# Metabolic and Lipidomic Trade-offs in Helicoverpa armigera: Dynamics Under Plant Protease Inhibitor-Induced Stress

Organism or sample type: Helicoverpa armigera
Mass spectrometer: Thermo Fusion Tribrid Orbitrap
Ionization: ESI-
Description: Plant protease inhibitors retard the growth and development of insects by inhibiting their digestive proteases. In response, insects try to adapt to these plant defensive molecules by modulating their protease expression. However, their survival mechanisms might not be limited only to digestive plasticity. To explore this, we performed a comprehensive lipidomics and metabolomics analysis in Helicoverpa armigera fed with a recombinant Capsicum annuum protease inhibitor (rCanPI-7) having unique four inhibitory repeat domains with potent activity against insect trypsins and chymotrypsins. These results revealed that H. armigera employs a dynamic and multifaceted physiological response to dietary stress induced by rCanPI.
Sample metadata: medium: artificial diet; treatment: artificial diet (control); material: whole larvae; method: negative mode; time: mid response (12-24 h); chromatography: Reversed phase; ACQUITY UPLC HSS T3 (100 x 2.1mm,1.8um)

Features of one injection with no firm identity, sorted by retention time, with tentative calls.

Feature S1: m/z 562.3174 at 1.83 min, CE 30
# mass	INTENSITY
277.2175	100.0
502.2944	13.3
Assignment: Ion C27H49NO9P-, likely [M+HCOO]- of C26H48NO7P; structure open. Likely class: Glycerophospholipids. (p = 0.95).
Peak formulas, by exact mass: 277.2175 = C18H29O2-; 502.2944 = C25H45NO7P-

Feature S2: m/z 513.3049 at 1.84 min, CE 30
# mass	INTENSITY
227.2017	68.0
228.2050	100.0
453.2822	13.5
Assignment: Composition C23H47NO9P-; not identified further. What was isolated is the M+1 isotope of that ion.

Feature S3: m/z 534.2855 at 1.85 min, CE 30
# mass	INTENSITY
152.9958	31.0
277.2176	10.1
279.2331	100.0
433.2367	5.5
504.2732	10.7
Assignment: Ion C25H45NO9P-, likely [M-H]- of C25H46NO9P; structure open. Likely class: Glycerophospholipids. (p = 0.84).
Peak formulas, by exact mass: 152.9958 = C3H6O5P-; 277.2176 = C18H29O2-; 279.2331 = C18H31O2-; 433.2367 = C21H38O7P-; 504.2732 = C24H43NO8P-
Structure candidates for C25H46NO9P [M-H]-, most likely first: 0.05 CCCCCC=CCC=CCCCCCCCC(=O)OCC(O)COP(=O)(O)OCCNCC(=O)O (in silico); 0.04 CCCCCC=CCC=CCCCCCCCC(=O)OCC(O)COP(=O)(O)OCC(N)C(=O)OC (in silico); 0.04 CCCCCC=CCC=CCCCCCCCC(=O)OCC(O)COP(=O)(O)OCC(NC)C(=O)O (in silico); 0.87 something else

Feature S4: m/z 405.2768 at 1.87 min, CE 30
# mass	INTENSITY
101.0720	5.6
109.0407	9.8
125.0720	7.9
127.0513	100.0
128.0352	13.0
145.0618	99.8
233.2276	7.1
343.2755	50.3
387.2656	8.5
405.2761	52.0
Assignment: Probably FA 18:3 amide of glutamine, C23H38N2O4, as [M-H]-. (p = 0.73).
Peak formulas, by exact mass: 101.0720 = C4H9N2O-; 109.0407 = C5H5N2O-; 125.0720 = C6H9N2O-; 127.0513 = C5H7N2O2-; 128.0352 = C5H6NO3-; 145.0618 = C5H9N2O3-; 233.2276 = C17H29-; 343.2755 = C22H35N2O-; 387.2656 = C23H35N2O3-; 405.2761 = C23H37N2O4- (precursor)

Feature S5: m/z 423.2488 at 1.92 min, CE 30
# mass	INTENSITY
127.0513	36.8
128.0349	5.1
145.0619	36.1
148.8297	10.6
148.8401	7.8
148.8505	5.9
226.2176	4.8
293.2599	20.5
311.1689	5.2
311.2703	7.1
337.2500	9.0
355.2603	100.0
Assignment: [M-H+HCOONa]- of C19H36N2O4; probably Gln-C14:0, CCCCCCCCCCCCCC(=O)NC(CCC(N)=O)C(=O)O or a near isomer. Likely class: Carboxylic acids and derivatives. Another ion of the same compound would help confirm this. (p = 0.78).
Peak formulas, by exact mass: 127.0513 = C5H7N2O2-; 128.0349 = C5H6NO3-; 145.0619 = C5H9N2O3-; 226.2176 = C14H28NO-; 293.2599 = C18H33N2O-; 311.2703 = C18H35N2O2-; 337.2500 = C19H33N2O3-; 355.2603 = C19H35N2O4-

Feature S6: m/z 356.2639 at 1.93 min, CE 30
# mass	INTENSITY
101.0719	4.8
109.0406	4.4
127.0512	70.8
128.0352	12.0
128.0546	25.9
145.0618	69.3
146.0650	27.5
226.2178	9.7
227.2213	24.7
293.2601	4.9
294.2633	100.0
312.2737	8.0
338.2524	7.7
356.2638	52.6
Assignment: Composition C19H35N2O4-; not identified further. What was isolated is the M+1 isotope of that ion.

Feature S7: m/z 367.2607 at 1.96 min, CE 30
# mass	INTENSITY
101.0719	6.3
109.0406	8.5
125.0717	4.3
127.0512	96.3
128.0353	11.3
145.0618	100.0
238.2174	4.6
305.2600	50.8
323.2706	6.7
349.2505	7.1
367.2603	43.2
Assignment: A weak lead: FA 15:1 amide of glutamine, C20H36N2O4, [M-H]-. (p = 0.62).
Peak formulas, by exact mass: 101.0719 = C4H9N2O-; 109.0406 = C5H5N2O-; 125.0717 = C6H9N2O-; 127.0512 = C5H7N2O2-; 128.0353 = C5H6NO3-; 145.0618 = C5H9N2O3-; 238.2174 = C15H28NO-; 305.2600 = C19H33N2O-; 323.2706 = C19H35N2O2-; 349.2505 = C20H33N2O3-; 367.2603 = C20H35N2O4- (precursor)

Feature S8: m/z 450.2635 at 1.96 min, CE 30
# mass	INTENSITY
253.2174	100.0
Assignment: A weak lead: LPE 16:1, C21H42NO7P, [M-H]-. (p = 0.64).
Peak formulas, by exact mass: 253.2174 = C16H29O2-

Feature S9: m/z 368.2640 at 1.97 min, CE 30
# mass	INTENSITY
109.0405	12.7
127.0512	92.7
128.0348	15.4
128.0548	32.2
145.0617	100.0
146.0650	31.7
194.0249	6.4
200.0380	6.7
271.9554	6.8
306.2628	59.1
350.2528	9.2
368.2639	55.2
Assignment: A weak lead: FA 15:1 amide of glutamine, C20H36N2O4, [M-H]-. What was isolated is the M+1 isotope of that ion. (p = 0.57)

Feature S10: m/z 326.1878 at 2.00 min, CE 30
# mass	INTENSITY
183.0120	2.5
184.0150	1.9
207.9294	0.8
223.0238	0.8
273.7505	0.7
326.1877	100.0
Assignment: Composition C18H29O3S-; not identified further. What was isolated is the M+1 isotope of that ion.

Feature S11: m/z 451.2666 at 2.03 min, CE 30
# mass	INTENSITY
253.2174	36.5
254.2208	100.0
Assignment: Composition C21H41NO7P-; not identified further. What was isolated is the M+1 isotope of that ion.

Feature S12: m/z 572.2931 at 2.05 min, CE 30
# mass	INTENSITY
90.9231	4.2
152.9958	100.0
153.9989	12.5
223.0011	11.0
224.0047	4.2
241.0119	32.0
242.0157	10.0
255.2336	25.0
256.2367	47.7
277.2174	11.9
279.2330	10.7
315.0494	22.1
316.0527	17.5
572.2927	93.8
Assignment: Composition C25H48O12P-; not identified further. Likely class: Glycerophospholipids. What was isolated is the M+1 isotope of that ion. (p = 0.98)

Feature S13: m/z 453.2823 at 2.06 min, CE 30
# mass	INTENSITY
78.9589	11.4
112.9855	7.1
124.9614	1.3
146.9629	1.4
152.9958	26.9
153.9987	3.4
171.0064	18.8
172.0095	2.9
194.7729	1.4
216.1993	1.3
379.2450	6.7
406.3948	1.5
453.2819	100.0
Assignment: Composition C21H43NO7P-; not identified further. Likely class: Glycerophospholipids. What was isolated is the M+1 isotope of that ion. (p = 0.98)

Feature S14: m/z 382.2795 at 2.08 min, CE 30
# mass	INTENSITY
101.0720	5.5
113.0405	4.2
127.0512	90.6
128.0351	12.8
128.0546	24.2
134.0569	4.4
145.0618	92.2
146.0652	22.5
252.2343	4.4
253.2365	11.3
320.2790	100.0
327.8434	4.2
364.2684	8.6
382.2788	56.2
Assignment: Composition C21H37N2O4-; not identified further. Likely class: Carboxylic acids and derivatives. What was isolated is the M+1 isotope of that ion. (p = 0.97)

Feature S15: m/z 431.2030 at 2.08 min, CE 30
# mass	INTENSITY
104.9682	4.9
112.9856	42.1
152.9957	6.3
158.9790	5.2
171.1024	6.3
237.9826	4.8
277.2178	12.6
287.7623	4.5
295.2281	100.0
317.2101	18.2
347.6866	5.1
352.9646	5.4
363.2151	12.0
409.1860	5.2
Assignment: Likely magnesium adduct ion: MgC15H36N2O8Cl-. (p = 0.53)

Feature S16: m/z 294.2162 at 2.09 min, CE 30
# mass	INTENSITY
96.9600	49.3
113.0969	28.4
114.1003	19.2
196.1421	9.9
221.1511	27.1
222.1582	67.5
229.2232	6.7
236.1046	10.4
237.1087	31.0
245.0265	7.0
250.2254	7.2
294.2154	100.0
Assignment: Composition C18H29O3-; not identified further. What was isolated is the M+1 isotope of that ion.

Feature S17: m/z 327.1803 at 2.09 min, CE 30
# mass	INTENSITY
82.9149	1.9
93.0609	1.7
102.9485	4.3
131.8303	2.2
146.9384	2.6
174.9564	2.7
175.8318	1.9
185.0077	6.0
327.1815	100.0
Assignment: Ion formula probably C18H29O3S-. What was isolated is the M+2 isotope of that ion.

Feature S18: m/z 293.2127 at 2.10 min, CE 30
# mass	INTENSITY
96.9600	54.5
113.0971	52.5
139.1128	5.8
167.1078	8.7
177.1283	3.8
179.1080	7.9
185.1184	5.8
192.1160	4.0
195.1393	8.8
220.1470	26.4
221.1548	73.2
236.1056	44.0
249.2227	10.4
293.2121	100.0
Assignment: A weak lead: FA 18:3;O, C18H30O3, [M-H]-. (p = 0.50).
Peak formulas, by exact mass: 113.0971 = C7H13O-; 139.1128 = C9H15O-; 167.1078 = C10H15O2-; 177.1283 = C12H17O-; 179.1080 = C11H15O2-; 185.1184 = C10H17O3-; 195.1393 = C12H19O2-; 220.1470 = C14H20O2-•; 221.1548 = C14H21O2-; 249.2227 = C17H29O-; 293.2121 = C18H29O3- (precursor)

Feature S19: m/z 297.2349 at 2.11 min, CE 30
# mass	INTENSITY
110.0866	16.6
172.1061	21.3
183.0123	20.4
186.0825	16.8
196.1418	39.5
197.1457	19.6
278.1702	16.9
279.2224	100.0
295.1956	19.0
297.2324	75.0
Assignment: Ion formula probably C18H31O3-. What was isolated is the M+2 isotope of that ion. The spectrum may be mixed.

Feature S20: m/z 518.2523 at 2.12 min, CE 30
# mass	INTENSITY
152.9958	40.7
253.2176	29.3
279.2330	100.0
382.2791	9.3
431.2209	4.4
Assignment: Probably LPS 18:3, C24H42NO9P, as [M-H]-. This scan alone may not settle the call. (p = 0.80) The spectrum may be mixed.
Peak formulas, by exact mass: 152.9958 = C3H6O5P-; 253.2176 = C16H29O2-; 279.2330 = C18H31O2-; 431.2209 = C21H36O7P-

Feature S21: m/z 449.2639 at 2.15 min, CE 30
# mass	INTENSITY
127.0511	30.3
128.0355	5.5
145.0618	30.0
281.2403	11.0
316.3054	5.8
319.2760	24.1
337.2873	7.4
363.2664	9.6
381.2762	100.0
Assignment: Not annotated.

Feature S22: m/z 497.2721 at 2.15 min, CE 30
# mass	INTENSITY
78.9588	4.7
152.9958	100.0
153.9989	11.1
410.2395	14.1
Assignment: Composition C22H43NO9P-; not identified further. Likely class: Glycerophospholipids. What was isolated is the M+1 isotope of that ion. (p = 0.98)

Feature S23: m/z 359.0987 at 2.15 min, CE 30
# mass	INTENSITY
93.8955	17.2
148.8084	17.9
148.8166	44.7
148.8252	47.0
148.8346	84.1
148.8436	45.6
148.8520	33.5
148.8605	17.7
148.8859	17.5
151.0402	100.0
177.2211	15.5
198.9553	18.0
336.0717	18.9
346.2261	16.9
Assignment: Ion formula probably C15H19O10-. This scan alone may not settle the call. Much of the strong signal is not assigned to this ion.

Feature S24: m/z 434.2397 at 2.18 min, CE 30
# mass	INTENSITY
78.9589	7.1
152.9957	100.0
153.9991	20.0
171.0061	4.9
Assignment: Probably LPA 18:2, C21H39O7P, as [M-H]-. What was isolated is the M+1 isotope of that ion. (p = 0.76)

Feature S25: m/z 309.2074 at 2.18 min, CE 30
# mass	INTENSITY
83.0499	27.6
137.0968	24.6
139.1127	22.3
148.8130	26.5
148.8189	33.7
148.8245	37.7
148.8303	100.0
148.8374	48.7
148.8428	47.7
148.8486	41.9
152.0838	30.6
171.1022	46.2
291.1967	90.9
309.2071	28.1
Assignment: Composition C18H29O4-; not identified further. This scan alone may not settle the call. Much of the strong signal is not assigned to this ion.

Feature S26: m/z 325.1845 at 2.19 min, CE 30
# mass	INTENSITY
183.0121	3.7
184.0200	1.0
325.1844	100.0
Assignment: [M-H]- of C18H30O3S; a weak lead is 4-dodecan-4-ylbenzenesulfonic acid, CCCCCCCCC(CCC)c1ccc(S(=O)(=O)O)cc1 or something close to it. Likely class: Benzene and substituted derivatives. (p = 0.51).
Peak formulas, by exact mass: 183.0121 = C8H7O3S-; 184.0200 = C8H8O3S-•; 325.1844 = C18H29O3S- (precursor)
Structure candidates for C18H30O3S [M-H]-, most likely first: 0.18 4-dodecan-2-ylbenzenesulfonic acid, CCCCCCCCCCC(C)c1ccc(S(=O)(=O)O)cc1; 0.12 4-dodecan-3-ylbenzenesulfonic acid, CCCCCCCCCC(CC)c1ccc(S(=O)(=O)O)cc1; 0.05 4-dodecan-4-ylbenzenesulfonic acid, CCCCCCCCC(CCC)c1ccc(S(=O)(=O)O)cc1; 0.03 4-dodecan-5-ylbenzenesulfonic acid, CCCCCCCC(CCCC)c1ccc(S(=O)(=O)O)cc1; 0.62 something else

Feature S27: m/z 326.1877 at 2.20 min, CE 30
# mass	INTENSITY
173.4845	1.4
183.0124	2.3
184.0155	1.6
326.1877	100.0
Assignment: Composition C18H29O3S-; not identified further. What was isolated is the M+1 isotope of that ion.

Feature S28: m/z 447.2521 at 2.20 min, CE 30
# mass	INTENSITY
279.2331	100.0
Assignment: [M-H]- of C22H41O7P; a weak lead is CCCCCC=CCC=CCCCCCCCC(=O)OCC(O)COP(=O)(O)OC or something close to it. Likely class: Glycerophospholipids. (p = 0.56).
Peak formulas, by exact mass: 279.2331 = C18H31O2-
Structure candidates for C22H41O7P [M-H]-, most likely first: 0.56 CCCCCC=CCC=CCCCCCCCC(=O)OCC(O)COP(=O)(O)OC; 0.06 CCCCCC=CCC=CCCCCCCCC(=O)OC(CO)COP(=O)(O)OC (in silico); 0.38 something else

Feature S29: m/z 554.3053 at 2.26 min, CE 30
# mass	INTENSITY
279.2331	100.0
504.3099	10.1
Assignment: A weak lead: LPC 18:2, C26H50NO7P, [M+Cl]-. (p = 0.69).
Peak formulas, by exact mass: 279.2331 = C18H31O2-
